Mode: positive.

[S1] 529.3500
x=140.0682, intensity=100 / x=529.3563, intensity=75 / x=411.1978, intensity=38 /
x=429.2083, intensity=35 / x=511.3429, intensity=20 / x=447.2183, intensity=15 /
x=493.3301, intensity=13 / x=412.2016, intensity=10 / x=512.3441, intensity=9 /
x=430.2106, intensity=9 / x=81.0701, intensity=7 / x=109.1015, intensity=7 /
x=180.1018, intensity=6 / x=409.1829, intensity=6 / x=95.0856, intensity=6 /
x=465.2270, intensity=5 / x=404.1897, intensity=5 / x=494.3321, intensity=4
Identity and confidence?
Mass differences fit 2 H2O to 493.3301. Fragments with one fitting formula: 109.1015 C8H13+, 95.0856 C7H11+, 81.0701 C6H9+. Observed at 5.0 min.

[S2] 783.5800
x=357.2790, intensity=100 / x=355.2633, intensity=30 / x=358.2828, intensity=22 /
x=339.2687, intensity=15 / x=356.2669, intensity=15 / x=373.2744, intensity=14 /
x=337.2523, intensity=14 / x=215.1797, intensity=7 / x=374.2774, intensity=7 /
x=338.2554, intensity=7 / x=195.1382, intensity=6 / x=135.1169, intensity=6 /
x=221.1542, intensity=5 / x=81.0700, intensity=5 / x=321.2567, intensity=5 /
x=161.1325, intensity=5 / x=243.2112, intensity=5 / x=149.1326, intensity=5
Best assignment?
Tentatively CC(CCC(=O)O)C1CCC2C3C(O)CC4CC(OC(=O)CCC(C)C5CCC6C7C(O)CC8CC(O)CCC8(C)C7CC(O)C56C)CCC4(C)C3CCC12C or a related isomer (C48H78O8, [M+H]+). Observed at 5.0 min.
Annotated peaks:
81.0700 C6H9+
135.1169 C10H15+
149.1326 C11H17+
161.1325 C12H17+
195.1382 C12H19O2+
215.1797 C16H23+
221.1542 C14H21O2+
243.2112 C18H27+
321.2567 C24H33+
337.2523 C24H33O+
339.2687 C24H35O+
355.2633 C24H35O2+
357.2790 C24H37O2+
373.2744 C24H37O3+
Structure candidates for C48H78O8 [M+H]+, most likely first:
CC(CCC(=O)O)C1CCC2C3C(O)CC4CC(OC(=O)CCC(C)C5CCC6C7C(O)CC8CC(O)CCC8(C)C7CC(O)C56C)CCC4(C)C3CCC12C 0.38
CC(CCC(=O)OC1CCC2(C)C(C1)CC(O)C1C2CC(O)C2(C)C(C(C)CCC(=O)O)CCC12)C1CCC2C3CCC4CC(O)CCC4(C)C3CC(O)C12C 0.10
CC(CCC(=O)OC1CCC2(C)C(C1)CC(O)C1C2CC(O)C2(C)C(C(C)CCC(=O)O)CCC12)C1CCC2C3C(O)CC4CC(O)CCC4(C)C3CCC12C 0.07
other 0.45

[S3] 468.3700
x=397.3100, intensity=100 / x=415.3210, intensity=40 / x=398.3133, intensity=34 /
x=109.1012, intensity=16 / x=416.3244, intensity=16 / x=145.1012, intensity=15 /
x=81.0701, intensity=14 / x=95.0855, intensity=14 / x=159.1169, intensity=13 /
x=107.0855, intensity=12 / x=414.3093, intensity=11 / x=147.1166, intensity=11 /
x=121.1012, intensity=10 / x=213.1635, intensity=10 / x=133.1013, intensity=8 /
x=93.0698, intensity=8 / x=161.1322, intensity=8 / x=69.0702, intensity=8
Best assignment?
[M+NH4]+ of C27H46O5, probably trihydroxycholestanoic acid, CC(CCCC(C)C1CCC2C3C(O)CC4CC(O)CCC4(C)C3CC(O)C12C)C(=O)O. Observed at 5.0 min.
Annotated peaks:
69.0702 C5H9+
81.0701 C6H9+
93.0698 C7H9+
95.0855 C7H11+
107.0855 C8H11+
109.1012 C8H13+
133.1013 C10H13+
145.1012 C11H13+
147.1166 C11H15+
159.1169 C12H15+
161.1322 C12H17+
213.1635 C16H21+
397.3100 C27H41O2+
415.3210 C27H43O3+
Structure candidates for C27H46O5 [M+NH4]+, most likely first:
trihydroxycholestanoic acid, CC(CCCC(C)C1CCC2C3C(O)CC4CC(O)CCC4(C)C3CC(O)C12C)C(=O)O 0.76
CC(CCCC(C)C1CC(O)C2C3C(O)CC4CC(O)CCC4(C)C3CCC12C)C(=O)O 0.03
other 0.21

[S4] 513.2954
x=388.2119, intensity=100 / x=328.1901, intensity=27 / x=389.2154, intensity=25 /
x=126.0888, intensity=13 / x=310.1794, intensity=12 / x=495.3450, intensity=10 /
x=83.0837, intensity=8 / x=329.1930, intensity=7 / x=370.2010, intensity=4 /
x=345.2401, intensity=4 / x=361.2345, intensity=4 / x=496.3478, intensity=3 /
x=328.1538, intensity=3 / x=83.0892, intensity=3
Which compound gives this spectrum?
Likely formula C29H40N2O6 ([M+H]+, ion C29H41N2O6+). Observed at 5.0 min.
Annotated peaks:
310.1794 C20H24NO2+
328.1901 C20H26NO3+
370.2010 C22H28NO4+
388.2119 C22H30NO5+

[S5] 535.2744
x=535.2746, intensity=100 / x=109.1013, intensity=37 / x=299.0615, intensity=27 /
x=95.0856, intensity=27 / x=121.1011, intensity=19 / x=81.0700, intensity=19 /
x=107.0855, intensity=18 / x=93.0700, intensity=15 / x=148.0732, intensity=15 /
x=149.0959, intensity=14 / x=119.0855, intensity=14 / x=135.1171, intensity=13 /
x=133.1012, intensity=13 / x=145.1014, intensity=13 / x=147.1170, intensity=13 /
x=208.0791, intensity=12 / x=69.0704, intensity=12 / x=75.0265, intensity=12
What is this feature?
Likely formula C29H40N2O6 ([M+Na]+, ion C29H40N2NaO6+). This ion alone may not settle the call. Observed at 5.0 min.
Annotated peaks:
69.0704 C5H9+
81.0700 C6H9+
93.0700 C7H9+
95.0856 C7H11+
107.0855 C8H11+
109.1013 C8H13+
119.0855 C9H11+
133.1012 C10H13+
135.1171 C10H15+
145.1014 C11H13+
147.1170 C11H15+
148.0732 C7H11NNaO+
149.0959 C10H13O+
535.2746 precursor

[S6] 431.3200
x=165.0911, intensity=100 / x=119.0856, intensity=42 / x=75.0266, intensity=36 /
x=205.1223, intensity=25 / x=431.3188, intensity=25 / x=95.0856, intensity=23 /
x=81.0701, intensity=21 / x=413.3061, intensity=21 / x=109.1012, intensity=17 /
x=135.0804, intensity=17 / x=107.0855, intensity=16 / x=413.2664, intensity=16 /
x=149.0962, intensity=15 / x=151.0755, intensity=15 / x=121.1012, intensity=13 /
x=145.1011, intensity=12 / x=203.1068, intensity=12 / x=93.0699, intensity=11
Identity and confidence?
Fragments with one fitting formula: 145.1011 C11H13+, 119.0856 C9H11+, 109.1012 C8H13+, 107.0855 C8H11+, 95.0856 C7H11+, 93.0699 C7H9+, 81.0701 C6H9+. Tentative formulas, best first: C24H47O4S+ 0.22. Observed at 5.0 min.

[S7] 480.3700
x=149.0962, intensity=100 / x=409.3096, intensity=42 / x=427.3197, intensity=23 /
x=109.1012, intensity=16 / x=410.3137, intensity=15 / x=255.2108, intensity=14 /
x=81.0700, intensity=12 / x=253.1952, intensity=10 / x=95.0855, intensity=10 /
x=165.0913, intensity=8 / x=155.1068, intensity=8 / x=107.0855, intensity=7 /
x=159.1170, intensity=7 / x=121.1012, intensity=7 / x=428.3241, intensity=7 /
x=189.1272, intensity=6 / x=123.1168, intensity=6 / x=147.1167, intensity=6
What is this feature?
Ion formula probably C28H50NO5+. A better scan would help confirm this. Observed at 5.1 min.
Annotated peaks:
81.0700 C6H9+
95.0855 C7H11+
107.0855 C8H11+
109.1012 C8H13+
123.1168 C9H15+
147.1167 C11H15+
149.0962 C10H13O+
155.1068 C9H15O2+
159.1170 C12H15+
165.0913 C10H13O2+
189.1272 C13H17O+
253.1952 C19H25+
255.2108 C19H27+
409.3096 C28H41O2+
427.3197 C28H43O3+

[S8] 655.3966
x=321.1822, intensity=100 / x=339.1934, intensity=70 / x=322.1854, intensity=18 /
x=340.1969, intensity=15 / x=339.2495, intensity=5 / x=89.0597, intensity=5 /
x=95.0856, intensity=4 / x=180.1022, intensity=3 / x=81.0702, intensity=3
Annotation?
Ion formula probably C40H56NaO6+. Observed at 5.1 min.
Annotated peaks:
321.1822 C20H26NaO2+
339.2495 C18H36NaO4+

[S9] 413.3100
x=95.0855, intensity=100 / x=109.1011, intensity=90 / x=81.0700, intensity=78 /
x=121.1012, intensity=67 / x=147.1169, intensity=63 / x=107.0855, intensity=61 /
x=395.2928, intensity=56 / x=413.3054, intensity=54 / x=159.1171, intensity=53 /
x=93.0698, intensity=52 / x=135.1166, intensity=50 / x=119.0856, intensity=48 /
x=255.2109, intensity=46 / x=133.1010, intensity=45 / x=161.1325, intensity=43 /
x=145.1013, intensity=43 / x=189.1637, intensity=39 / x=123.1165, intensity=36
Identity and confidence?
Fragments with one fitting formula: 161.1325 C12H17+, 159.1171 C12H15+, 147.1169 C11H15+, 145.1013 C11H13+, 135.1166 C10H15+, 133.1010 C10H13+, 123.1165 C9H15+, 119.0856 C9H11+, 109.1011 C8H13+, 107.0855 C8H11+, 95.0855 C7H11+, 93.0698 C7H9+, 81.0700 C6H9+. Observed at 5.1 min.

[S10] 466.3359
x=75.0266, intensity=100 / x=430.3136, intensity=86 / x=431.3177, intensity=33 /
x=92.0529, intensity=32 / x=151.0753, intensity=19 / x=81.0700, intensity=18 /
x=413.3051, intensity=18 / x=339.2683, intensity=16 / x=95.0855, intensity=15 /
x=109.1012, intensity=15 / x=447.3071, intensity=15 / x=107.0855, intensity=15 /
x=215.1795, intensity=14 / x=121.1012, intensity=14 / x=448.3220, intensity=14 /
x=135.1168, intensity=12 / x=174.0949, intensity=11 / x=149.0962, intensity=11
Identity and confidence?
Likely formula C27H47NO3S ([M+H]+, ion C27H48NO3S+). Likely class: Steroids and steroid derivatives. Observed at 5.1 min.
Annotated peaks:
75.0266 C3H7S+
81.0700 C6H9+
92.0529 C3H10NS+
95.0855 C7H11+
107.0855 C8H11+
109.1012 C8H13+
135.1168 C10H15+
149.0962 C10H13O+
151.0753 C9H11O2+
174.0949 C8H16NOS+
215.1795 C16H23+
339.2683 C24H35O+
430.3136 C27H44NOS+
448.3220 C27H46NO2S+
Structure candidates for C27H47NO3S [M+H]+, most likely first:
CSCCNC(=O)CCC(C)C1CCC2C3CCC4CC(O)CCC4(C)C3CC(O)C12C 0.16
CSCCNC(=O)CCC(C)C1CCC2C3C(O)CC4CC(O)CCC4(C)C3CCC12C 0.11
CSCCNC(=O)CCC(C)C1CCC2C3CC(O)C4CC(O)CCC4(C)C3CCC12C (in silico) 0.03
other 0.70

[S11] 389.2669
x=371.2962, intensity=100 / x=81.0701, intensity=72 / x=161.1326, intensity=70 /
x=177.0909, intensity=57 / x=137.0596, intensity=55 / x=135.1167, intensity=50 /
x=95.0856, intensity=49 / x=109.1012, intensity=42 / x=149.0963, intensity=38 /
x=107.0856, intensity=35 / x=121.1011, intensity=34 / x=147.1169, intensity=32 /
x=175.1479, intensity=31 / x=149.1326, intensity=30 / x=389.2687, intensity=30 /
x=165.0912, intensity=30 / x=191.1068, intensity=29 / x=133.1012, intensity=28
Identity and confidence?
The ion is C24H37O4+. A better scan would help confirm this. Observed at 5.1 min.
Annotated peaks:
81.0701 C6H9+
95.0856 C7H11+
107.0856 C8H11+
109.1012 C8H13+
133.1012 C10H13+
135.1167 C10H15+
137.0596 C8H9O2+
147.1169 C11H15+
149.0963 C10H13O+
149.1326 C11H17+
161.1326 C12H17+
165.0912 C10H13O2+
175.1479 C13H19+
177.0909 C11H13O2+
191.1068 C12H15O2+
389.2687 precursor

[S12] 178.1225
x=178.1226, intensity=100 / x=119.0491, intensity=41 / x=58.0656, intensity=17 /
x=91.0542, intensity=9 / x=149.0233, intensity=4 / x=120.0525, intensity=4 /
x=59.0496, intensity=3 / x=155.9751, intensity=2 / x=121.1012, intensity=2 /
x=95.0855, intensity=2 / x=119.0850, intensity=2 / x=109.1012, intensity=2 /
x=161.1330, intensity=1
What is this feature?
Tentatively trimethyl(phenacyl)azanium, C[N+](C)(C)CC(=O)c1ccccc1 (C11H16NO, [M]+). Observed at 5.1 min.
Annotated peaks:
58.0656 C3H8N+
59.0496 C3H7O+
91.0542 C7H7+
95.0855 C7H11+
119.0491 C8H7O+
178.1226 precursor
Structure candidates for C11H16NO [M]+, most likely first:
trimethyl(phenacyl)azanium, C[N+](C)(C)CC(=O)c1ccccc1 0.60
other 0.40

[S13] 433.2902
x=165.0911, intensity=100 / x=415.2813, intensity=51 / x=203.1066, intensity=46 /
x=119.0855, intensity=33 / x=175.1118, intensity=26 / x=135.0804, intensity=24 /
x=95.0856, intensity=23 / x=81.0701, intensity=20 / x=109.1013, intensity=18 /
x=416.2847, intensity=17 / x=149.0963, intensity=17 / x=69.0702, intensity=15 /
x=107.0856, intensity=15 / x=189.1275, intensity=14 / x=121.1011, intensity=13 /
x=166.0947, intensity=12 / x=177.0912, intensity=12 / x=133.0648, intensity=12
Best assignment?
Mass differences fit H2O to 415.2813. Tentative formulas, best first: C21H41N2O7+ 0.75. Top candidate: [M+H]+ of C21H40N2O7. Under C21H41N2O7+: peaks explained: 415.2813 C21H39N2O6+, 203.1066 C13H15O2+, 189.1275 C13H17O+, 177.0912 C11H13O2+, 175.1118 C12H15O+, 165.0911 C10H13O2+, 149.0963 C10H13O+, 135.0804 C9H11O+, 133.0648 C9H9O+, 119.0855 C9H11+, 109.1013 C8H13+, 107.0856 C8H11+, 95.0856 C7H11+, 81.0701 C6H9+, 69.0702 C5H9+. Observed at 5.1 min.

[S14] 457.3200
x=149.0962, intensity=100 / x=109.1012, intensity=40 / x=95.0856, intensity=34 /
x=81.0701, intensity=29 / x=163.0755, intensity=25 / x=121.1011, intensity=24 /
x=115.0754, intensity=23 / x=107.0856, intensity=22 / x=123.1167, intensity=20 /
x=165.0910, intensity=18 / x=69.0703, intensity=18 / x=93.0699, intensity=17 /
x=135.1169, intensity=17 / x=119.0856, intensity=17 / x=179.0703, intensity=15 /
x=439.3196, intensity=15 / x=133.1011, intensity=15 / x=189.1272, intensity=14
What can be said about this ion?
Fragments with one fitting formula: 135.1169 C10H15+, 133.1011 C10H13+, 123.1167 C9H15+, 119.0856 C9H11+, 109.1012 C8H13+, 107.0856 C8H11+, 95.0856 C7H11+, 93.0699 C7H9+, 81.0701 C6H9+, 69.0703 C5H9+. Observed at 5.1 min.

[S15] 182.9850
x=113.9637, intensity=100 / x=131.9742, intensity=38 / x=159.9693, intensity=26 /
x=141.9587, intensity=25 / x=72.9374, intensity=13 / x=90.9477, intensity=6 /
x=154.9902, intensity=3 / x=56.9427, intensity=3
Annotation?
Reads as inorganic or metal-containing ion. Observed at 5.1 min.

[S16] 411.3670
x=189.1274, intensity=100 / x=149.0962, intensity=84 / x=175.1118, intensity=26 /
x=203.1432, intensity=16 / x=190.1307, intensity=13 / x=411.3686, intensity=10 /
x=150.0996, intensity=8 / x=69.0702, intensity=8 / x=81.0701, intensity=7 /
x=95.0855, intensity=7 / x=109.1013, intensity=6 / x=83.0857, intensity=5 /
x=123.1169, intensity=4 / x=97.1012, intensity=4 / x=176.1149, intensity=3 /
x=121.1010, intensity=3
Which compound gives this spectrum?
Fragments with one fitting formula: 109.1013 C8H13+, 95.0855 C7H11+, 83.0857 C6H11+, 81.0701 C6H9+, 69.0702 C5H9+. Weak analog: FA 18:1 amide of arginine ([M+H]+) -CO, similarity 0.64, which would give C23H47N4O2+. Observed at 5.2 min.

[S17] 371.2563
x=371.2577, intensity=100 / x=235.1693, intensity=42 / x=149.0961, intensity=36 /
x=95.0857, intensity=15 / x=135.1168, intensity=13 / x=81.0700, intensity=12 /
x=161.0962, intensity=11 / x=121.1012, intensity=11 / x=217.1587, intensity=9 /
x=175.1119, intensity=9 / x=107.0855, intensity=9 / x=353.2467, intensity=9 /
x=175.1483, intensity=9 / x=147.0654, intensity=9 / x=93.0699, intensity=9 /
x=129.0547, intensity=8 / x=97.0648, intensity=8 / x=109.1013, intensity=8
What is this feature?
[M+H]+ of C24H34O3, probably 3-oxochola-4,6-dien-24-oate, CC(CCC(=O)O)C1CCC2C3C=CC4=CC(=O)CCC4(C)C3CCC12C. Observed at 5.2 min.
Annotated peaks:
81.0700 C6H9+
93.0699 C7H9+
95.0857 C7H11+
97.0648 C6H9O+
107.0855 C8H11+
109.1013 C8H13+
129.0547 C6H9O3+
135.1168 C10H15+
149.0961 C10H13O+
161.0962 C11H13O+
175.1119 C12H15O+
175.1483 C13H19+
217.1587 C15H21O+
235.1693 C15H23O2+
353.2467 C24H33O2+
371.2577 precursor
Structure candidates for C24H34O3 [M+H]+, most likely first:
3-oxochola-4,6-dien-24-oate, CC(CCC(=O)O)C1CCC2C3C=CC4=CC(=O)CCC4(C)C3CCC12C 0.87
other 0.13

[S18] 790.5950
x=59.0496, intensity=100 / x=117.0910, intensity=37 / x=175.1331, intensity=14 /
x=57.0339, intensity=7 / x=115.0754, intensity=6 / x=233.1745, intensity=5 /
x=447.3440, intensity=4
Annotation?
[M+NH4]+ of C39H80O14, probably CC(O)COC(C)COC(C)COC(C)COC(C)COC(C)COC(C)COC(C)COC(C)COC(C)COC(C)COC(C)COC(C)CO. Likely class: Organooxygen compounds. Observed at 5.2 min.
Annotated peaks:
57.0339 C3H5O+
59.0496 C3H7O+
115.0754 C6H11O2+
117.0910 C6H13O2+
175.1331 C9H19O3+
233.1745 C12H25O4+
Structure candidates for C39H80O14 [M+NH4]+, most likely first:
CC(O)COC(C)COC(C)COC(C)COC(C)COC(C)COC(C)COC(C)COC(C)COC(C)COC(C)COC(C)COC(C)CO 0.77
other 0.23

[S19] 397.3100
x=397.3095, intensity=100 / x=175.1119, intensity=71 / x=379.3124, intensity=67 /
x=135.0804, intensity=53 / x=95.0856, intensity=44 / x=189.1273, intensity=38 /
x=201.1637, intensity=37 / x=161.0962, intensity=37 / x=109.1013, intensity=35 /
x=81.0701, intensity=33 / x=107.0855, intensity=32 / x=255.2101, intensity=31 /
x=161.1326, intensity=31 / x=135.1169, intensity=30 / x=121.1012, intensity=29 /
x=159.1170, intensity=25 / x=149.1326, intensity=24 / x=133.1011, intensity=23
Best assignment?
Ion formula probably C27H41O2+. Observed at 5.2 min.
Annotated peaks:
81.0701 C6H9+
95.0856 C7H11+
107.0855 C8H11+
109.1013 C8H13+
133.1011 C10H13+
135.0804 C9H11O+
135.1169 C10H15+
149.1326 C11H17+
159.1170 C12H15+
161.0962 C11H13O+
161.1326 C12H17+
175.1119 C12H15O+
189.1273 C13H17O+
201.1637 C15H21+
255.2101 C19H27+
397.3095 precursor

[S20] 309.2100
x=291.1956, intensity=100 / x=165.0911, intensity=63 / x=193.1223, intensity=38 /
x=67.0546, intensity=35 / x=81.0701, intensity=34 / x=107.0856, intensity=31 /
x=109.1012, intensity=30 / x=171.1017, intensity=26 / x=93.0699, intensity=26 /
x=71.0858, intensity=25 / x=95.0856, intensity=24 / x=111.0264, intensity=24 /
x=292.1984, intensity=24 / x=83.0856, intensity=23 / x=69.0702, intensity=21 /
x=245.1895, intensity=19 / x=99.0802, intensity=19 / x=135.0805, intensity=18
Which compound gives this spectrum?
Fragments with one fitting formula: 109.1012 C8H13+, 107.0856 C8H11+, 95.0856 C7H11+, 93.0699 C7H9+, 83.0856 C6H11+, 81.0701 C6H9+, 71.0858 C5H11+, 69.0702 C5H9+, 67.0546 C5H7+. Observed at 5.2 min.

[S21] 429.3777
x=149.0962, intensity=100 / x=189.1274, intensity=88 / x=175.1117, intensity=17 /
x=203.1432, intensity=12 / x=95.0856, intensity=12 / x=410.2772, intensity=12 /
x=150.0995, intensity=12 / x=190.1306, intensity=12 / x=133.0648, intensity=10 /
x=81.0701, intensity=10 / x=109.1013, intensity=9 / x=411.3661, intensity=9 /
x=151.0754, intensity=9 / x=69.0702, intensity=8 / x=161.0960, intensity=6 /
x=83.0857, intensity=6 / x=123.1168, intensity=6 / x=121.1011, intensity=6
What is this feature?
Fragments with one fitting formula: 123.1168 C9H15+, 109.1013 C8H13+, 95.0856 C7H11+, 83.0857 C6H11+, 81.0701 C6H9+, 69.0702 C5H9+. Observed at 5.2 min.

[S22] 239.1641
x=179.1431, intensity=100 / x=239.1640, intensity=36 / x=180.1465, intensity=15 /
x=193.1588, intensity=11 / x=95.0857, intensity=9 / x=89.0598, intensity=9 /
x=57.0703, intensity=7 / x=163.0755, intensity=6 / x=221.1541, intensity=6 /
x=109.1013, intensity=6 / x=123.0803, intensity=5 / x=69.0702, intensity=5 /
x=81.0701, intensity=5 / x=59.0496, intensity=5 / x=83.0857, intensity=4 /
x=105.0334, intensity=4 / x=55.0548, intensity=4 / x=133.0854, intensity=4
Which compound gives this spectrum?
Tentatively 3,4-Dimethyl-5-pentyl-2-furanpropanoic acid, CCCCCc1oc(CCC(=O)O)c(C)c1C (C14H22O3, [M+H]+). Observed at 5.2 min.
Annotated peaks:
55.0548 C4H7+
57.0703 C4H9+
59.0496 C3H7O+
69.0702 C5H9+
81.0701 C6H9+
83.0857 C6H11+
95.0857 C7H11+
105.0334 C7H5O+
109.1013 C8H13+
123.0803 C8H11O+
179.1431 C12H19O+
193.1588 C13H21O+
221.1541 C14H21O2+
239.1640 precursor
Structure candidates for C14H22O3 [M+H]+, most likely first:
3,4-Dimethyl-5-pentyl-2-furanpropanoic acid, CCCCCc1oc(CCC(=O)O)c(C)c1C 0.55
2-(4-ethyl-2-oxo-3-pentylcyclopent-3-en-1-yl)acetic acid, CCCCCC1=C(CC)CC(CC(=O)O)C1=O 0.07
other 0.38

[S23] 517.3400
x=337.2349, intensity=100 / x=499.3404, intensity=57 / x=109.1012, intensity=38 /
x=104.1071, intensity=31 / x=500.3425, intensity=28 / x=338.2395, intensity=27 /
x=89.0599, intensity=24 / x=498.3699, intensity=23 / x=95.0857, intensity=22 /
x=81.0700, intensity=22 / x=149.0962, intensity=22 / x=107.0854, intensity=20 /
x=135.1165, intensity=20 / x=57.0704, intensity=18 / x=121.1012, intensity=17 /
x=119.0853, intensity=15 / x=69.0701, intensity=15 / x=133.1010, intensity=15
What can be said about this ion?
Fragments with one fitting formula: 135.1165 C10H15+, 133.1010 C10H13+, 119.0853 C9H11+, 109.1012 C8H13+, 107.0854 C8H11+, 104.1071 C5H14NO+, 95.0857 C7H11+, 89.0599 C4H9O2+, 81.0700 C6H9+, 69.0701 C5H9+, 57.0704 C4H9+. Observed at 5.2 min.

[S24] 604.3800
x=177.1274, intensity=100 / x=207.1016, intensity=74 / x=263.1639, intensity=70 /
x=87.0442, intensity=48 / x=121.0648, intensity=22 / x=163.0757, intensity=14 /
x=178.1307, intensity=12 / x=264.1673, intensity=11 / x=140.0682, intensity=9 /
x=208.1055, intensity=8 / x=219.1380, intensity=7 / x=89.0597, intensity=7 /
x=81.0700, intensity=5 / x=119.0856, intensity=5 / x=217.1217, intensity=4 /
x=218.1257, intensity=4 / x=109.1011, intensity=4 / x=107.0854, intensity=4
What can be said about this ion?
[M+NH4]+ of C34H50O8, probably Cc1cc(CCC(=O)OCCOCCOCCOC(=O)CCc2cc(C)c(O)c(C(C)(C)C)c2)cc(C(C)(C)C)c1O. Likely class: Benzene and substituted derivatives. Observed at 5.2 min.
Annotated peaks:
81.0700 C6H9+
87.0442 C4H7O2+
119.0856 C9H11+
121.0648 C8H9O+
163.0757 C10H11O2+
177.1274 C12H17O+ (piece *Cc1cc(C)c(O)c(C(C)(C)C)c1)
207.1016 C12H15O3+
217.1217 C14H17O2+
219.1380 C14H19O2+ (piece *C(=O)CCc1cc(C)c(O)c(C(C)(C)C)c1)
263.1639 C16H23O3+ (piece *CCOC(=O)CCc1cc(C)c(O)c(C(C)(C)C)c1)
Structure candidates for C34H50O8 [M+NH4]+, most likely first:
Cc1cc(CCC(=O)OCCOCCOCCOC(=O)CCc2cc(C)c(O)c(C(C)(C)C)c2)cc(C(C)(C)C)c1O 0.84
other 0.16

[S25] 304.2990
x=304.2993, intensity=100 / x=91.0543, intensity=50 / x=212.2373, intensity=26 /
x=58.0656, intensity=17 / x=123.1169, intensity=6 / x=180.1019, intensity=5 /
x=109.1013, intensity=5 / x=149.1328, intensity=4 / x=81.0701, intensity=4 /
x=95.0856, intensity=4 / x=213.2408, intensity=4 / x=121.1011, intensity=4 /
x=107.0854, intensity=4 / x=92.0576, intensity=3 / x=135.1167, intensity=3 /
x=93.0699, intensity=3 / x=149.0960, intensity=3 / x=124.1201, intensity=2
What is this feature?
Tentatively Benzododecinium, CCCCCCCCCCCC[N+](C)(C)Cc1ccccc1 or a related isomer (C21H38N, [M]+). Likely class: Benzene and substituted derivatives. Observed at 5.2 min.
Annotated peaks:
58.0656 C3H8N+
81.0701 C6H9+
91.0543 C7H7+
93.0699 C7H9+
95.0856 C7H11+
107.0854 C8H11+
109.1013 C8H13+
123.1169 C9H15+
135.1167 C10H15+
149.1328 C11H17+
212.2373 C14H30N+
304.2993 precursor
Structure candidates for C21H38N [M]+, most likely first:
Benzododecinium, CCCCCCCCCCCC[N+](C)(C)Cc1ccccc1 0.61
other 0.39

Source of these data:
Source: Rattus norvegicus
MS platform: Q Exactive
Sample metadata: material: feces
Study: ONR RatStudy
